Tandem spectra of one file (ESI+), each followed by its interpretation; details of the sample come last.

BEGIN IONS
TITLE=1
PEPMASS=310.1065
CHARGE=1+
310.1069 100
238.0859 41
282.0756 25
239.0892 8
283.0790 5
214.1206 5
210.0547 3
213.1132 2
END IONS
Ion formula C18H16NO4+; adduct and structure open. This ion alone may not settle the call. RT 124 s.

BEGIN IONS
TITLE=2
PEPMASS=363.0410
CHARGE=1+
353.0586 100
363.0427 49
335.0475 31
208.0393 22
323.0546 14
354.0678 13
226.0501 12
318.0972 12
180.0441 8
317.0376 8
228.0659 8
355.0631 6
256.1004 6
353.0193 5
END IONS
Reads as metal adduct ion. RT 125 s.

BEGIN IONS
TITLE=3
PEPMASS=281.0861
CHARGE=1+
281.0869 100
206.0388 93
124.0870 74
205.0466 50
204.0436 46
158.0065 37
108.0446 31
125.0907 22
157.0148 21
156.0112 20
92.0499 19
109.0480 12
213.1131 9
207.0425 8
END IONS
Small ions: 124.0870 C6H10N3+. RT 126 s.

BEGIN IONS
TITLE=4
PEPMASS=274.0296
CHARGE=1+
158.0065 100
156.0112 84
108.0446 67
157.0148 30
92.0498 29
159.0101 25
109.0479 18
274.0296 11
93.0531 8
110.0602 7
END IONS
Small ions: 108.0446 C6H6NO+, 92.0498 C6H6N+. Tentative formulas, best first: C11H13ClNO3S+ (61% of fragment height). RT 131 s.

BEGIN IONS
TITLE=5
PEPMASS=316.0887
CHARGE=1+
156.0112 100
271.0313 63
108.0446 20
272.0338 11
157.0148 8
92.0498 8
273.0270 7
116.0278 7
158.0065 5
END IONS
Neutral losses: C2H7N to 271.0313. Small ions: 108.0446 C6H6NO+, 92.0498 C6H6N+. RT 131 s.

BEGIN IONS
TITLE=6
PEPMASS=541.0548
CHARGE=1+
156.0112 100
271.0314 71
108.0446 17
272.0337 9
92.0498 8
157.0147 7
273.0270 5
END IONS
The ion at 271.0314 would be the monomer if this is a proton-bound dimer. Small ions: 108.0446 C6H6NO+, 92.0498 C6H6N+. RT 132 s.

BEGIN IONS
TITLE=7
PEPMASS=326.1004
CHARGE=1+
326.1018 100 C18H16NO5+ precursor
298.0705 85 C16H12NO5+ (loss of C2H4)
270.0755 29
299.0743 20
282.0754 15
89.0610 6
224.0730 6
196.0777 5
298.0400 5
END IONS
C18H16NO5+; most likely C18H15NO5 as [M+H]+. No structure assigned. RT 134 s.

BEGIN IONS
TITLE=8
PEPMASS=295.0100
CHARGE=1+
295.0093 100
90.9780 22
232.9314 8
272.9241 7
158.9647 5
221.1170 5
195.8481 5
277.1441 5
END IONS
Reads as inorganic or metal-containing ion. RT 134 s.

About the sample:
Acquired on: Orbitrap (Q-Exactive)
Study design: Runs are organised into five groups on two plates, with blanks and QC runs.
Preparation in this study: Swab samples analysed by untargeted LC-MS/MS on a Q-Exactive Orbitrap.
Run type: pooled QC
Accession: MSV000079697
